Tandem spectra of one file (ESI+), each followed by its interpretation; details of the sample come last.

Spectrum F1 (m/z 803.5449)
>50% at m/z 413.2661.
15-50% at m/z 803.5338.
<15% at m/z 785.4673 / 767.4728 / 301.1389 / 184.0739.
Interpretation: Best ion formula, uncertain: C48H76NaO8+. Confidence 0.81. Retention time: 2.9 min.
Annotated peaks: 413.2661 C24H38NaO4+

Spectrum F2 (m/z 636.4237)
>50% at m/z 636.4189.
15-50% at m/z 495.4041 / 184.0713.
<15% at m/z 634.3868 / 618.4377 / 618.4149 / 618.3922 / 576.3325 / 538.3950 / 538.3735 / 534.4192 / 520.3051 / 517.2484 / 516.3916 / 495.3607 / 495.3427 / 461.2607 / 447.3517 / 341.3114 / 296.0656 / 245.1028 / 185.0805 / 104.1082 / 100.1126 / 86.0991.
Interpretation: Neutral losses: H2O to 618.4149, C2H8NO4P to 495.4041. Retention time: 2.9 min.

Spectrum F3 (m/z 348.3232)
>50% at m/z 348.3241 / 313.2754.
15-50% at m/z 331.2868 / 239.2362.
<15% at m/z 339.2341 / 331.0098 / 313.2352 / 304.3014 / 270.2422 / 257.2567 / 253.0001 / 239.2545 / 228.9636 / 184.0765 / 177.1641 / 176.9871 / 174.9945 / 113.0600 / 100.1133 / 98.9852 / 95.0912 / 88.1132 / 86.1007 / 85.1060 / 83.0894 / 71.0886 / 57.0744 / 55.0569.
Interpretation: Formula candidates: C23H42NO+, score 0.22. Retention time: 2.7 min.

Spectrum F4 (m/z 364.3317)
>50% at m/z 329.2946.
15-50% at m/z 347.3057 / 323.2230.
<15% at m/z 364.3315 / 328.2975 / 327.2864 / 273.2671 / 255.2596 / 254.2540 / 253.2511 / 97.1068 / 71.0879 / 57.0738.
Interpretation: Neutral losses: NH3 to 347.3057, H2O + NH3 to 329.2946. Formula candidates: C22H42N3O+, score 0.95. The first would be C22H41N3O as [M+H]+. Under C22H42N3O+: fragments: 347.3057 C22H39N2O+, 329.2946 C22H37N2+. Retention time: 3.1 min.

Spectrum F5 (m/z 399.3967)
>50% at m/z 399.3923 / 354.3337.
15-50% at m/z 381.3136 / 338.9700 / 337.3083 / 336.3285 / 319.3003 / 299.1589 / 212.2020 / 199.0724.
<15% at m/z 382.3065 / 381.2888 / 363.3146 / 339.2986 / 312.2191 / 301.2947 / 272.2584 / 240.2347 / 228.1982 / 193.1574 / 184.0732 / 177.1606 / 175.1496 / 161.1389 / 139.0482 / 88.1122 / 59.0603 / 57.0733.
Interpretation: By mass alone: 88.1122 C5H14N+, 59.0603 C2H7N2+. Retention time: 2.6 min.

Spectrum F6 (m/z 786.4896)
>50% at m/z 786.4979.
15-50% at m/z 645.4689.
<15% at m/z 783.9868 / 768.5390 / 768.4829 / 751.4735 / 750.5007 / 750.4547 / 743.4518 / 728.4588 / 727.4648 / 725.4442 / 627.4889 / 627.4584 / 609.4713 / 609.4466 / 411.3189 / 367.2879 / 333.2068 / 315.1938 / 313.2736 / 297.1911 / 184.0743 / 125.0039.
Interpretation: Best ion formula, uncertain: C41H73NO11P+. Confidence 0.61. Retention time: 3.2 min.
Annotated peaks: 786.4979 C41H73NO11P+ (precursor) | 768.4829 C41H71NO10P+ | 743.4518 C39H68O11P+ | 725.4442 C39H66O10P+ | 609.4713 C36H65O7+ | 315.1938 C13H32O6P+ | 313.2736 C19H37O3+

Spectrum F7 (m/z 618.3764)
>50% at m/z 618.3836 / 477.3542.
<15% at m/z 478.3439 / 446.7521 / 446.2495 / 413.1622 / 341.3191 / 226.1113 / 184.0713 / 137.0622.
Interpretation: Best ion formula, uncertain: C31H57NO9P+. Class: Glycerophospholipids. Confidence 0.81. Retention time: 3.1 min.
Annotated peaks: 618.3836 C31H57NO9P+ (precursor) | 478.3439 C28H49NO3P+ | 477.3542 C29H50O3P+ | 446.2495 C18H41NO9P+

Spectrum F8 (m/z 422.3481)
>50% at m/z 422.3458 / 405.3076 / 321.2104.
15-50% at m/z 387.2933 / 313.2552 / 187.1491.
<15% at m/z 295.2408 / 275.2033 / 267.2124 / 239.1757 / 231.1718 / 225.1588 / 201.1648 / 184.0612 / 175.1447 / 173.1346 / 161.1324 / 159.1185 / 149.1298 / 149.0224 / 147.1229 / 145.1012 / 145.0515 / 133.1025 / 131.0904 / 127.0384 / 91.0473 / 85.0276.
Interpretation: By mass alone: 161.1324 C12H17+, 159.1185 C12H15+, 145.1012 C11H13+, 133.1025 C10H13+. Retention time: 2.3 min.

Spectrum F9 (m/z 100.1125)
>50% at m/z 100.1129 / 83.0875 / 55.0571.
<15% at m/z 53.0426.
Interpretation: The ion is C6H14N+. Retention time: 3.0 min.

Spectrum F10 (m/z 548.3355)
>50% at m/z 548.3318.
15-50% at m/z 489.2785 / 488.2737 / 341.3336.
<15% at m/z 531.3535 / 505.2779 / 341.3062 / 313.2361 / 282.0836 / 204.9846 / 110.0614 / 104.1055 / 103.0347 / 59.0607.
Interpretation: By mass alone: 110.0614 C6H8NO+, 59.0607 C2H7N2+. Retention time: 2.9 min.

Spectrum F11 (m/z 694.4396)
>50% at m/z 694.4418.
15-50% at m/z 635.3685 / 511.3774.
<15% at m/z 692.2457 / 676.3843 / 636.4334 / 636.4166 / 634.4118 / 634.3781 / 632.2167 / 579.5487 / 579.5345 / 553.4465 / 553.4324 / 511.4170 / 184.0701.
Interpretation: Ion C36H66NNaO8P+, likely [M+Na]+ of C36H66NO8P; structure open. Class: Glycerophospholipids. Confidence 0.84. Retention time: 2.8 min.
Annotated peaks: 694.4418 C36H66NNaO8P+ (precursor) | 635.3685 C33H57NaO8P+

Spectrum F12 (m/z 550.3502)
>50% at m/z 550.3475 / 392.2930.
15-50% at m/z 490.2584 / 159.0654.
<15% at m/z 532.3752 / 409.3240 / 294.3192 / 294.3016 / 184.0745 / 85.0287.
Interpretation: Best ion formula, uncertain: C27H53NO8P+. Class: Glycerophospholipids. Confidence 0.84. Retention time: 2.7 min.
Annotated peaks: 550.3475 C27H53NO8P+ (precursor) | 392.2930 C20H43NO4P+ | 159.0654 C7H11O4+ | 85.0287 C4H5O2+

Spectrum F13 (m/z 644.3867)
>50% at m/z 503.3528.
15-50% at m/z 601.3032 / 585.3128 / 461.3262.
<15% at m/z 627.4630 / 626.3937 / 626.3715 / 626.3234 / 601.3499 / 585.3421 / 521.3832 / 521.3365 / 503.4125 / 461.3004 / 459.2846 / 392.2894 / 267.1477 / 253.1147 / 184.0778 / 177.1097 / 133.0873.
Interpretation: Best ion formula, uncertain: C31H60NNaO9P+. This ion alone may not settle the call. Confidence 0.68. Retention time: 2.7 min.
Annotated peaks: 521.3365 C28H51NaO5P+ | 503.3528 C27H52O6P+ | 459.2846 C22H45NaO6P+

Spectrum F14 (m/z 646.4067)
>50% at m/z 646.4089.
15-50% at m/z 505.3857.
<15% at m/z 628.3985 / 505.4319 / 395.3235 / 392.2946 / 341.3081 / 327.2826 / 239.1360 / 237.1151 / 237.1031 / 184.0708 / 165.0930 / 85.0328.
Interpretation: Best ion formula, uncertain: C33H61NO9P+. This scan alone may not settle the call. Confidence 0.75. Retention time: 3.1 min.
Annotated peaks: 646.4089 C33H61NO9P+ (precursor) | 628.3985 C33H59NO8P+ | 505.3857 C31H54O3P+ | 392.2946 C20H43NO4P+

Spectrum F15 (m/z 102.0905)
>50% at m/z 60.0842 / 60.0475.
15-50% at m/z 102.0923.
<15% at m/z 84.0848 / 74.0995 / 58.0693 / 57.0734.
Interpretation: Best ion formula, uncertain: C5H12NO+. Retention time: 2.3 min.

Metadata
Sample origin: Mus musculus
Genotype: db/m
Enos background: +/+
Material: kidney
Health: control
Dataset: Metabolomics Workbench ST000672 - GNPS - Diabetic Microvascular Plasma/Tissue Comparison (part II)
Keywords: Metabolomics Workbench, ST000672, MS analysis
